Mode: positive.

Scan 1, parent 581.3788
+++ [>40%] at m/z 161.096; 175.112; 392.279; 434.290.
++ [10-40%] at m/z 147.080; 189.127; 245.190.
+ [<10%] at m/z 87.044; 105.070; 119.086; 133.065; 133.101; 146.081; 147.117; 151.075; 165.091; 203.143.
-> Tentative formulas, best first: C31H53N2O8+, score 0.13. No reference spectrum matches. Eluted at 224 s.

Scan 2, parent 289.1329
+++ [>40%] at m/z 107.049 [C7H7O+]; 183.092 [C12H11N2+].
++ [10-40%] at m/z 289.133 [precursor].
+ [<10%] at m/z 271.144.
-> Tentative composition C19H17N2O+. Eluted at 229 s.
Possible structures for C19H16N2O [M+H]+ (probability): 2-[(9H-carbazol-1-ylamino)methyl]phenol, Oc1ccccc1CNc1cccc2c1[nH]c1ccccc12 (0.20); 2-[(9H-carbazol-3-ylamino)methyl]phenol, Oc1ccccc1CNc1ccc2[nH]c3ccccc3c2c1 (0.13); not listed (0.67)

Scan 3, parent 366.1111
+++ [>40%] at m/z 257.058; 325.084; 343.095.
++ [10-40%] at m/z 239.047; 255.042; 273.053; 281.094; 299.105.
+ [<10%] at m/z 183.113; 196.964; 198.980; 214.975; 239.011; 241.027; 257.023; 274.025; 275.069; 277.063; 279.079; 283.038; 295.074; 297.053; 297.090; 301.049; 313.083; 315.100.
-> Likely iron adduct ion: FeC17H26O5+. Eluted at 269 s.

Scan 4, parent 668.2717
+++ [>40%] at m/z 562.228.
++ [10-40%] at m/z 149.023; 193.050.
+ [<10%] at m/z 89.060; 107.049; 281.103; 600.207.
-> By mass alone: 89.060 C4H9O2+. Tentative formulas, best first: C35H42NO12+, score 0.12. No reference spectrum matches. Eluted at 265 s.

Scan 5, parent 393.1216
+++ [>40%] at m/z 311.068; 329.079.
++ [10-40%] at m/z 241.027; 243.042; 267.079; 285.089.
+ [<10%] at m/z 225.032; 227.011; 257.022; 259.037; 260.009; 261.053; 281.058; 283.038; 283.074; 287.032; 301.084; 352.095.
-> Likely iron adduct ion: FeC18H27NO5+. Eluted at 243 s.

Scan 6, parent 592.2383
+++ [>40%] at m/z 102.092 [C5H12NO+].
++ [10-40%] at m/z 89.060 [C4H9O2+]; 592.239 [precursor].
+ [<10%] at m/z 87.045; 133.086 [C6H13O3+]; 149.023 [C8H5O3+]; 177.112; 193.049 [C10H9O4+].
-> Tentative composition C29H38NO12+. Eluted at 238 s.

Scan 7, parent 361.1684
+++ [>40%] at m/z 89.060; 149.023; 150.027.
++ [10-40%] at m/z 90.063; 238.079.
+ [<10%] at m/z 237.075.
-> Tentatively bis[2-(2-hydroxyethoxy)ethyl] benzene-1,2-dicarboxylate, O=C(OCCOCCO)c1ccccc1C(=O)OCCOCCO or a related isomer (C16H22O8, [M+NH4]+). Likely class: Benzene and substituted derivatives. The selected precursor is its M+1 isotope peak. Eluted at 232 s.

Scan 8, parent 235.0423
+++ [>40%] at m/z 218.040 [C12H10O2S+•]; 235.042 [precursor].
++ [10-40%] at m/z 121.065 [C8H9O+]; 141.000 [C6H5O2S+]; 218.110.
+ [<10%] at m/z 87.045; 125.006; 138.091; 150.111; 156.074; 174.084; 185.060; 194.118; 217.031.
-> Ion C12H11O3S+, likely [M+H]+ of C12H10O3S; structure open. Eluted at 227 s.
Possible structures for C12H10O3S [M+H]+ (probability): 4-(4-hydroxyphenyl)sulfinylphenol, O=S(c1ccc(O)cc1)c1ccc(O)cc1 (0.17); not listed (0.83)

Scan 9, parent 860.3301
+++ [>40%] at m/z 149.023 [C8H5O3+]; 193.050 [C10H9O4+].
++ [10-40%] at m/z 89.060 [C4H9O2+]; 237.076 [C12H13O5+]; 281.102 [C14H17O6+]; 473.143 [C24H25O10+].
+ [<10%] at m/z 125.111; 133.086 [C6H13O3+]; 166.927; 230.044; 263.088; 352.670; 517.168; 709.206; 738.986; 860.324.
-> Tentative composition C42H54NO18+. Eluted at 228 s.

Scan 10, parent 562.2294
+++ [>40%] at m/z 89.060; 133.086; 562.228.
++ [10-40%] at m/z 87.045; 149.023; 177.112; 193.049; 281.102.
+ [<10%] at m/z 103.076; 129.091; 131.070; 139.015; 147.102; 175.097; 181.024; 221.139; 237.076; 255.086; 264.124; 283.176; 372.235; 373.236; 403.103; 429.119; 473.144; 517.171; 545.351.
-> By mass alone: 89.060 C4H9O2+, 87.045 C4H7O2+. Possible markers: 89.060 (polyethylene glycol unit). Tentative formulas, best first: C28H36NO11+, score 0.25. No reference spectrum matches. Eluted at 251 s.

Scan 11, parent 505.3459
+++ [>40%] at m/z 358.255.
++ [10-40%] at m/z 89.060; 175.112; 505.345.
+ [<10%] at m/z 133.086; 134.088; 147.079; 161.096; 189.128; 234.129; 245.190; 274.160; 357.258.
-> By mass alone: 89.060 C4H9O2+. Tentative formulas, best first: C29H49N2O3S+, score 0.25. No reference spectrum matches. Eluted at 227 s.

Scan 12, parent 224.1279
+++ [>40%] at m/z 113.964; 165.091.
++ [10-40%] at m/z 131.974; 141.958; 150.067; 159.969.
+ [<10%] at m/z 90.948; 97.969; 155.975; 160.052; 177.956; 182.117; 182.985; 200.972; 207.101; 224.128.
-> Composition C12H18NO3+; not identified further. Some main peaks are unassigned, so the spectrum may be mixed. Eluted at 233 s.

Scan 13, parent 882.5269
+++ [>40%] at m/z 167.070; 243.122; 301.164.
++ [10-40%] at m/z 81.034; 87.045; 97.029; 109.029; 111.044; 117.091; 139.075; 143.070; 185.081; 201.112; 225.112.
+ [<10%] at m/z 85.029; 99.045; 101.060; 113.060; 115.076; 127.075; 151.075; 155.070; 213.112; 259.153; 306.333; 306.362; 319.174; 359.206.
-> By mass alone: 101.060 C5H9O2+, 99.045 C5H7O2+, 97.029 C5H5O2+, 87.045 C4H7O2+, 81.034 C5H5O+. No confident formula. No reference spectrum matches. Eluted at 247 s.

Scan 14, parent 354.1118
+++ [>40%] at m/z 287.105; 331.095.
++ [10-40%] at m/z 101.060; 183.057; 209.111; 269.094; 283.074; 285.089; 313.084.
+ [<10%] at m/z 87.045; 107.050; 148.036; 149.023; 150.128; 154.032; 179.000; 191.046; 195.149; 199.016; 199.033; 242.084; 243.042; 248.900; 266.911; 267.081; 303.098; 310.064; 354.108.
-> By mass alone: 150.128 C10H16N+, 87.045 C4H7O2+. No confident formula. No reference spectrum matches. Eluted at 235 s.

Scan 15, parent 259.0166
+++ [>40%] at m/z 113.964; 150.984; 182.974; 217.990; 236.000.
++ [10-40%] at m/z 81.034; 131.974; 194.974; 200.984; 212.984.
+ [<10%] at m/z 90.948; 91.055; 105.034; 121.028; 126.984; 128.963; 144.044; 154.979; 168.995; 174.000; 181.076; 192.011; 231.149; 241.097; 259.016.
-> Likely inorganic or metal-containing ion. Eluted at 247 s.

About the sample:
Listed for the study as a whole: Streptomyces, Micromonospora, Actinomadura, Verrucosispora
Mass spectrometer: Q Exactive
Medium: medium A1
Method: Q Exactive, C18, positive mode
Strain: PTE-003
Material: bacterial culture crude extract
Time: 7 days
Extract: ethyl acetate
Project: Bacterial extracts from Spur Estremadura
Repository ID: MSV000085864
